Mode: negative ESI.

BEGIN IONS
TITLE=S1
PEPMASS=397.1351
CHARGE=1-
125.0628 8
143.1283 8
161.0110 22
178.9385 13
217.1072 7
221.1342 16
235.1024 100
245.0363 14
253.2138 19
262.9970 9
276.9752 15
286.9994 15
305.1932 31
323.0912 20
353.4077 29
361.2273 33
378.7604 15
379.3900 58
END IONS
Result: Ion formula probably C15H25O12-. A better scan would help confirm this. Much of the strong signal is not assigned to this ion. tR 72.0 min. Collision energy 35.

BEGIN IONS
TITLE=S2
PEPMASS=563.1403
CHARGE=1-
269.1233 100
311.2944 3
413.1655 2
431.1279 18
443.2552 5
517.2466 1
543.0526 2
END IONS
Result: Ion formula probably C26H27O14-. A better scan would help confirm this. tR 72.0 min. Collision energy 35.

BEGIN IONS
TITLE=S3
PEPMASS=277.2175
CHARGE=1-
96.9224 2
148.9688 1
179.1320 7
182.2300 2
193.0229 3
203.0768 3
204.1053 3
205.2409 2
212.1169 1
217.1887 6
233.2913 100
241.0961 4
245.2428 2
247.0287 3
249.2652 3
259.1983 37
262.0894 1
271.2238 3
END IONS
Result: Ion formula probably C18H29O2-. A better scan would help confirm this. Much of the strong signal is not assigned to this ion. tR 72.2 min. Collision energy 35.

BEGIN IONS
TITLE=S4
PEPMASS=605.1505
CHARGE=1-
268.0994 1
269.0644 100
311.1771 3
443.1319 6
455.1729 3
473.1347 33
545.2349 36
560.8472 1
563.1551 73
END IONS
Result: Ion formula probably C28H29O15-. A better scan would help confirm this. tR 72.4 min. Collision energy 35.

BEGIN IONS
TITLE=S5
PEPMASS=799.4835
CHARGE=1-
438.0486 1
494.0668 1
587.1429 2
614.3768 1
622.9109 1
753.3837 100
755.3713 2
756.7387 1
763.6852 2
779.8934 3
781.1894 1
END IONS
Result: Ion formula probably C42H71O14-. Much of the strong signal is not assigned to this ion. tR 72.6 min. Collision energy 35.

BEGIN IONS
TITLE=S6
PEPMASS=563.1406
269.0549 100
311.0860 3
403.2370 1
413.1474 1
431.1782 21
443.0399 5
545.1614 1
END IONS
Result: Ion formula probably C26H27O14-. A better scan would help confirm this. Much of the strong signal is not assigned to this ion. tR 72.7 min. Collision energy 35.

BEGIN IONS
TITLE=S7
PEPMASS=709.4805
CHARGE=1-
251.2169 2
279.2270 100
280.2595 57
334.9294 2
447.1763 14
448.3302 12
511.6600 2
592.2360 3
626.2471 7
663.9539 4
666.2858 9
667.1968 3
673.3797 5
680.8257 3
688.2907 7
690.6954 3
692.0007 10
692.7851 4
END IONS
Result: Ion formula probably C40H70O8P-. tR 72.8 min. Collision energy 35.

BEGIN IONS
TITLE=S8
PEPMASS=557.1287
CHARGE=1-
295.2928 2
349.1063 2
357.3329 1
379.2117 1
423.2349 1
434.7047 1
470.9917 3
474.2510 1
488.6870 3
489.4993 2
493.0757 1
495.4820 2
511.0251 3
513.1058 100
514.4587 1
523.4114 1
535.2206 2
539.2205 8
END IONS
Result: Formula candidates: C27H25O13- (34% of fragment height). tR 72.8 min. Collision energy 35.

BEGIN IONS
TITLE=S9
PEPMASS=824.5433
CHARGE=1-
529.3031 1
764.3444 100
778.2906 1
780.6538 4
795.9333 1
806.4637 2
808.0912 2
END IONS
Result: Ion formula probably C45H79NO10P-. Much of the strong signal is not assigned to this ion. tR 72.8 min. Collision energy 35.

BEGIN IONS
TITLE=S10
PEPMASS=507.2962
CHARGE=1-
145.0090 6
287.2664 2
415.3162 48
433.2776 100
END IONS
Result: Ion formula probably C28H43O8-. A better scan would help confirm this. tR 73.2 min. Collision energy 35.

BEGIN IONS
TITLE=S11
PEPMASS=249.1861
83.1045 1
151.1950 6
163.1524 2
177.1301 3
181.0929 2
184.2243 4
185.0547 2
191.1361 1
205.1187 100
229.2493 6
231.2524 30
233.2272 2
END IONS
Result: Ion formula probably C16H25O2-. Much of the strong signal is not assigned to this ion. tR 73.2 min. Collision energy 35.

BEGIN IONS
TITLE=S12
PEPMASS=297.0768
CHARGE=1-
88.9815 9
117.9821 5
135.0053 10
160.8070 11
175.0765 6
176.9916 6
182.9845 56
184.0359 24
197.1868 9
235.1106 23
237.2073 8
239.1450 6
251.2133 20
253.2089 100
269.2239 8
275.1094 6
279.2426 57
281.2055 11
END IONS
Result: Ion formula probably C17H13O5-. A better scan would help confirm this. Much of the strong signal is not assigned to this ion. tR 73.5 min. Collision energy 35.

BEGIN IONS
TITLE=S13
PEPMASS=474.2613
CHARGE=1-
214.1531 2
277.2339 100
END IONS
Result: Ion formula probably C23H41NO7P-. A better scan would help confirm this. tR 73.7 min. Collision energy 35.

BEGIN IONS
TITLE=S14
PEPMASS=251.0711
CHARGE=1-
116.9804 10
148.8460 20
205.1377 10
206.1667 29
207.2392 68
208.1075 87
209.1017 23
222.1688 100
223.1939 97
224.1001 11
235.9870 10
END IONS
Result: Ion formula probably C16H11O3-. A better scan would help confirm this. tR 73.7 min. Collision energy 35.

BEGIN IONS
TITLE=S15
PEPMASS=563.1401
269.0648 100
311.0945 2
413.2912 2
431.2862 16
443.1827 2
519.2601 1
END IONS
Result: Ion formula probably C26H27O14-. A better scan would help confirm this. The spectrum may be mixed. tR 73.9 min. Collision energy 35.

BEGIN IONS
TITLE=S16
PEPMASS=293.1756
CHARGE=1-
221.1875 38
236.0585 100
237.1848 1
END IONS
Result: Ion formula probably C17H25O4-. Much of the strong signal is not assigned to this ion. tR 73.9 min. Collision energy 35.

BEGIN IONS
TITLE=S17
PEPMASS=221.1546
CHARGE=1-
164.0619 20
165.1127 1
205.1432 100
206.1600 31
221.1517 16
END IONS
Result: C14H21O2-; most likely C14H22O2 as [M-H]-. No structure assigned. Much of the strong signal is not assigned to this ion. The spectrum may be mixed. tR 74.0 min. Collision energy 35.

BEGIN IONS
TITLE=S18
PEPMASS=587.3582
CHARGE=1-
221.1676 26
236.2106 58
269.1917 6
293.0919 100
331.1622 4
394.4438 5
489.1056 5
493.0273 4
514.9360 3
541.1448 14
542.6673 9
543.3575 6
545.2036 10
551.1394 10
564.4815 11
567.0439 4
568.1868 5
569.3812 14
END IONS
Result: Ion formula probably C34H51O8-. A better scan would help confirm this. Much of the strong signal is not assigned to this ion. tR 74.1 min. Collision energy 35.

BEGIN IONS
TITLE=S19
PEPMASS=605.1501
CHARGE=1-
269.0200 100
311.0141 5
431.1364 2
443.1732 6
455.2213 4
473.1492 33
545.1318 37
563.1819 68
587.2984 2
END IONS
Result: Ion formula probably C28H29O15-. A better scan would help confirm this. Much of the strong signal is not assigned to this ion. tR 74.1 min. Collision energy 35.

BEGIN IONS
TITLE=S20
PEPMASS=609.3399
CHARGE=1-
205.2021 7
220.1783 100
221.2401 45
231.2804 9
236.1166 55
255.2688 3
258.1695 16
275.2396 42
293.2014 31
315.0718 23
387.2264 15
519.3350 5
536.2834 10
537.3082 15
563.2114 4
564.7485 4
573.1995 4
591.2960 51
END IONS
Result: Ion formula probably C34H50NaO8-. This ion alone may not settle the call. Much of the strong signal is not assigned to this ion. tR 74.1 min. Collision energy 35.

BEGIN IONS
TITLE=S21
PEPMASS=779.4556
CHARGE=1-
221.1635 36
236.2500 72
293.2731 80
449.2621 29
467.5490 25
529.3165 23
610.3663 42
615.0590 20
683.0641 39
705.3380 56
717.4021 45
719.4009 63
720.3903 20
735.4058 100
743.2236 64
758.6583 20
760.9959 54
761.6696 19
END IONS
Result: Ion formula probably C42H67O13-. A better scan would help confirm this. Much of the strong signal is not assigned to this ion. tR 74.3 min. Collision energy 35.

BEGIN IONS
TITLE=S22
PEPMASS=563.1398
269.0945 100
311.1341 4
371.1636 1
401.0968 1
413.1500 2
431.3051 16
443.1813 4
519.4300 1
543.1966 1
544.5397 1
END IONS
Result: Ion formula probably C26H27O14-. A better scan would help confirm this. Much of the strong signal is not assigned to this ion. The spectrum may be mixed. tR 74.4 min. Collision energy 35.

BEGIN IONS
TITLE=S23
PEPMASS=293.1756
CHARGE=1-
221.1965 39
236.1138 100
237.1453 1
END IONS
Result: Ion formula probably C17H25O4-. Much of the strong signal is not assigned to this ion. tR 74.4 min. Collision energy 35.

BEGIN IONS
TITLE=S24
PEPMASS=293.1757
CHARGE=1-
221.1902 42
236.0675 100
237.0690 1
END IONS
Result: The ion is C17H25O4-. Much of the strong signal is not assigned to this ion. tR 74.5 min. Collision energy 35.

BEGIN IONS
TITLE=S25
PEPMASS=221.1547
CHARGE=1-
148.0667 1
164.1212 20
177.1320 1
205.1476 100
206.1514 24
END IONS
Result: Ion formula probably C14H21O2-. Much of the strong signal is not assigned to this ion. tR 74.5 min. Collision energy 35.

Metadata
Listed for the study as a whole: Petroselinum crispum, blank sample
Mass spectrometer: LTQ-FT (Thermo Fisher Scientific)
Sample: organism: Petroselinum crispum; cultivar: Paramount; treatment: greenhouse grown; tissue: shoot
Study: LC-MS analysis of parsley
